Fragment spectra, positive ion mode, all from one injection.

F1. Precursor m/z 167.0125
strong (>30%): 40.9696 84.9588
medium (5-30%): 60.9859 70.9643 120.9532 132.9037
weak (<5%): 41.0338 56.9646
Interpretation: Likely inorganic or metal-containing ion. RT = 72 s

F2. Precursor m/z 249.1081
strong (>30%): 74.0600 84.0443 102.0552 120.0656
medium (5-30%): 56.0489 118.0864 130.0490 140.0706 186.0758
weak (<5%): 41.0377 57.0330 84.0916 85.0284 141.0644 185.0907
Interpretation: [M+H]+ of C9H16N2O6, probably gamma-glutamylthreonine, CC(O)C(NC(=O)CCC(N)C(=O)O)C(=O)O. RT = 95 s.
Peak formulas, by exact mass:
m/z 186.0758 C8H12NO4+
m/z 185.0907 C8H13N2O3+
m/z 140.0706 C7H10NO2+
m/z 130.0490 C5H8NO3+ (piece *C(=O)CCC(N)C(=O)O)
m/z 120.0656 C4H10NO3+ (piece *NC(C(=O)O)C(C)O)
m/z 118.0864 C5H12NO2+
m/z 102.0552 C4H8NO2+ (piece *CCC(N)C(=O)O)
m/z 84.0443 C4H6NO+
m/z 74.0600 C3H8NO+
m/z 57.0330 C3H5O+
m/z 56.0489 C3H6N+
Candidates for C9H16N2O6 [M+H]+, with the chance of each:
gamma-glutamylthreonine, CC(O)C(NC(=O)CCC(N)C(=O)O)C(=O)O: 76%
other: 24%

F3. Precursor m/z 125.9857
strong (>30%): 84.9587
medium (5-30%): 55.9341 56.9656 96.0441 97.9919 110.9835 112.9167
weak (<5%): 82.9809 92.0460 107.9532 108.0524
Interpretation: Likely inorganic or metal-containing ion. RT = 110 s

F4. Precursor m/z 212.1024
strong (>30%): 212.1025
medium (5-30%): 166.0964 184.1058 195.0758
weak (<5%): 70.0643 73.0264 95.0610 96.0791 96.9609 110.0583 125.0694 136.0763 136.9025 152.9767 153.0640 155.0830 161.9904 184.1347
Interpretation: C9H14N3O3+; most likely C9H13N3O3 as [M+H]+. No structure assigned. This scan alone may not settle the call. RT = 125 s.
Peak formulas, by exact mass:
m/z 212.1025 C9H14N3O3+ precursor
m/z 195.0758 C9H11N2O3+
m/z 166.0964 C8H12N3O+
m/z 136.0763 C8H10NO+
m/z 95.0610 C5H7N2+
m/z 70.0643 C4H8N+

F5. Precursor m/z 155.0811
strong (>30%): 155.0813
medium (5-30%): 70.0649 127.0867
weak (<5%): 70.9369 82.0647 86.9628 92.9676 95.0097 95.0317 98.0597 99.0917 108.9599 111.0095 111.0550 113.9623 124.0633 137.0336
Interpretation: Likely Cyclo-prolylglycine, O=C1NCC(=O)N2CCCC12 or a close isomer (C7H10N2O2, [M+H]+). Class: Carboxylic acids and derivatives. RT = 128 s.
Peak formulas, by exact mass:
m/z 155.0813 C7H11N2O2+ precursor
m/z 127.0867 C6H11N2O+
m/z 111.0550 C5H7N2O+
m/z 99.0917 C5H11N2+
m/z 98.0597 C5H8NO+
m/z 82.0647 C5H8N+
m/z 70.0649 C4H8N+
Candidates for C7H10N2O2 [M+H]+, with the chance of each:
Cyclo-prolylglycine, O=C1NCC(=O)N2CCCC12: 89%
other: 11%

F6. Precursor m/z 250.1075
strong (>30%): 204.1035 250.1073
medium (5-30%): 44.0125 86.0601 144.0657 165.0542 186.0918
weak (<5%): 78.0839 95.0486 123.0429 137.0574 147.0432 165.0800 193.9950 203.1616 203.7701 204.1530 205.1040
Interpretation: The ion is C13H16NO4+. RT = 133 s.
Peak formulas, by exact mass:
m/z 250.1073 C13H16NO4+ precursor
m/z 186.0918 C12H12NO+
m/z 165.0542 C9H9O3+
m/z 147.0432 C9H7O2+
m/z 144.0657 C6H10NO3+
m/z 123.0429 C7H7O2+
m/z 95.0486 C6H7O+
m/z 86.0601 C4H8NO+
m/z 44.0125 CH2NO+

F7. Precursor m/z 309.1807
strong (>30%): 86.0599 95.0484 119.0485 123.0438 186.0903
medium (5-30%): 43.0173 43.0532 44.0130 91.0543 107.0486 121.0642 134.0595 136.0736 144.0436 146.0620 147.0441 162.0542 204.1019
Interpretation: C16H25N2O4+; most likely C16H25N2O4 as [M]+. No structure assigned. This scan alone may not settle the call. RT = 138 s.
Peak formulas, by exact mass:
m/z 204.1019 C12H14NO2+
m/z 162.0542 C9H8NO2+
m/z 147.0441 C9H7O2+
m/z 144.0436 C9H6NO+
m/z 134.0595 C8H8NO+
m/z 123.0438 C7H7O2+
m/z 121.0642 C8H9O+
m/z 119.0485 C8H7O+
m/z 107.0486 C7H7O+
m/z 95.0484 C6H7O+
m/z 91.0543 C7H7+
m/z 86.0599 C4H8NO+
m/z 44.0130 CH2NO+
m/z 43.0532 C3H7+
m/z 43.0173 C2H3O+
Candidates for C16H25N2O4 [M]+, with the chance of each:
C[N+](C)(C)CCCC(=O)NC(Cc1ccc(O)cc1)C(=O)O (in silico): 21%
other: 79%

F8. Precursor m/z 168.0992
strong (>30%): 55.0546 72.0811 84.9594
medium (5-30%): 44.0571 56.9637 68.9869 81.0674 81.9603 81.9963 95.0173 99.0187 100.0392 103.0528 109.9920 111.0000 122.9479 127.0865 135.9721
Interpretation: The ion is C7H15NNaO2+. Another ion of the same compound would help confirm this. Much of the strong signal is not assigned to this ion. RT = 145 s

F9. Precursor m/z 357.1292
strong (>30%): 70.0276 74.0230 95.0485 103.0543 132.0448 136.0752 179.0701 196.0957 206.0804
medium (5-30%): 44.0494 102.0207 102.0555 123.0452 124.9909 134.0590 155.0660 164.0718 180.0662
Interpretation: The ion is C15H21N2O8+. This scan alone may not settle the call. RT = 149 s.
Peak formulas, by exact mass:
m/z 206.0804 C11H12NO3+
m/z 196.0957 C10H14NO3+
m/z 180.0662 C9H10NO3+
m/z 179.0701 C10H11O3+
m/z 155.0660 C3H11N2O5+
m/z 136.0752 C8H10NO+
m/z 134.0590 C8H8NO+
m/z 132.0448 C8H6NO+
m/z 103.0543 C8H7+
m/z 102.0555 C4H8NO2+
m/z 95.0485 C6H7O+
m/z 74.0230 C2H4NO2+
m/z 70.0276 C3H4NO+
m/z 44.0494 C2H6N+

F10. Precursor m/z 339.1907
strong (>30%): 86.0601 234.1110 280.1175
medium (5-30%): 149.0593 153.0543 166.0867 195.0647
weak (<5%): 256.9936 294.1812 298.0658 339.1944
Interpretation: Mass differences fit C3H9N to 280.1175. By mass alone: 166.0867 C9H12NO2+, 86.0601 C4H8NO+. Tentative formulas, best first: C17H27N2O5+ (score 0.42, explains 73%). RT = 152 s

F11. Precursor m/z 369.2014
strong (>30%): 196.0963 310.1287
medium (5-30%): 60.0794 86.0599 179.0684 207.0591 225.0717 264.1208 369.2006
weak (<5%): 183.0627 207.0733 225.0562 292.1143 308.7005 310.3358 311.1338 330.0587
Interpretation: Mass differences fit C3H9N to 310.1287. By mass alone: 86.0599 C4H8NO+. Tentative formulas, best first: C18H29N2O6+ (score 0.21, explains 58%). RT = 160 s

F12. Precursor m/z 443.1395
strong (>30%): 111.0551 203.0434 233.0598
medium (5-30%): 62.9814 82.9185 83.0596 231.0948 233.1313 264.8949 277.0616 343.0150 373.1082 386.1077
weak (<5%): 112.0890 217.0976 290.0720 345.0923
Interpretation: By mass alone: 111.0551 C5H7N2O+, 83.0596 C4H7N2+. RT = 179 s

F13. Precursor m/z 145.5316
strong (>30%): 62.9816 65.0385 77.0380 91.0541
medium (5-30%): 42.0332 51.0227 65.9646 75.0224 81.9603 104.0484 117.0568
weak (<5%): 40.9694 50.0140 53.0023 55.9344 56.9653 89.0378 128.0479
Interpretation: No annotation. RT = 182 s

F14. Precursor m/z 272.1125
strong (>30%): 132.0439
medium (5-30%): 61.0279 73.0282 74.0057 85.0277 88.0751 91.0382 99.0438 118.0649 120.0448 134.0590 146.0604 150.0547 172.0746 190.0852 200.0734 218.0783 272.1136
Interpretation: [M+H]+ of C12H17NO6, probably O=C(O)c1ccccc1NCC(O)C(O)C(O)CO. RT = 226 s.
Peak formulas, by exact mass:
m/z 272.1136 C12H18NO6+ precursor
m/z 190.0852 C11H12NO2+
m/z 172.0746 C11H10NO+
m/z 150.0547 C8H8NO2+ (piece *CNc1ccccc1C(=O)O)
m/z 146.0604 C9H8NO+
m/z 134.0590 C8H8NO+
m/z 132.0439 C8H6NO+
m/z 120.0448 C7H6NO+
m/z 118.0649 C8H8N+
m/z 99.0438 C5H7O2+
m/z 91.0382 C3H7O3+
m/z 88.0751 C4H10NO+
m/z 85.0277 C4H5O2+
m/z 73.0282 C3H5O2+
m/z 61.0279 C2H5O2+
Candidates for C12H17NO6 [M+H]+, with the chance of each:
O=C(O)c1ccccc1NCC(O)C(O)C(O)CO: 70%
other: 30%

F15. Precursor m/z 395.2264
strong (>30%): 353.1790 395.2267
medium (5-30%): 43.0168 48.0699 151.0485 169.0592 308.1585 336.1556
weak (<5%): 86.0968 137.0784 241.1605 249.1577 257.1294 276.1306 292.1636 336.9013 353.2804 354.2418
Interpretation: Mass differences fit C3H6 to 353.1790. By mass alone: 86.0968 C5H12N+, 43.0168 C2H3O+. RT = 239 s

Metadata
Organism or sample type: Aspergillus section Flavi
Instrument: Agilent Quadrupole Time-of-Flight LC/MS
Time: 7 days
Extract: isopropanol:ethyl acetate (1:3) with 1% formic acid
Medium: Czapek yeast agar (CYA)
Material: agar culture plugs
Dataset: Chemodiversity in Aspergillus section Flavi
